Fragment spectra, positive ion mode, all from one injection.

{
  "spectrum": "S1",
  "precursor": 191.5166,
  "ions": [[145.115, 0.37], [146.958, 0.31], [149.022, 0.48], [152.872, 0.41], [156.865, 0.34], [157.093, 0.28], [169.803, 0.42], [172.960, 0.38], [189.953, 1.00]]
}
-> Reads as inorganic or metal-containing ion. (p = 0.65). tR 162 s.

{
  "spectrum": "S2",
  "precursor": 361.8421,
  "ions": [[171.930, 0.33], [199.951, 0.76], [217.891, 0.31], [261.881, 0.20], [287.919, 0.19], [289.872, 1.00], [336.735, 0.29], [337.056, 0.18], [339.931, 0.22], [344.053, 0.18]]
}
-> Reads as inorganic or metal-containing ion. (p = 0.65). tR 1132 s.

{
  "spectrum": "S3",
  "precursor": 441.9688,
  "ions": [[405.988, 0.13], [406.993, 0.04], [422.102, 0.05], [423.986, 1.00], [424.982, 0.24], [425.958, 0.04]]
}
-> Reads as inorganic or metal-containing ion. (p = 0.65). tR 199 s.

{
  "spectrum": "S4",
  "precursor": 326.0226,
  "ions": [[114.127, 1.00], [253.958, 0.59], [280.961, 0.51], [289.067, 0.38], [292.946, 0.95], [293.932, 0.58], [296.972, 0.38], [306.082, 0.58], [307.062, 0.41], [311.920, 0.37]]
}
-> Reads as inorganic or metal-containing ion. (p = 0.65). tR 170 s.

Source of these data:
Species: Fungi
Acquired on: amaZon X
Preparation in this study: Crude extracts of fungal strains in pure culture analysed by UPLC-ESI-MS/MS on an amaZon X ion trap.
Setting: root endosphere isolate
Method: UPLC-ESI-MS/MS, amaZon X
Material: crude extract of pure fungal culture
Title: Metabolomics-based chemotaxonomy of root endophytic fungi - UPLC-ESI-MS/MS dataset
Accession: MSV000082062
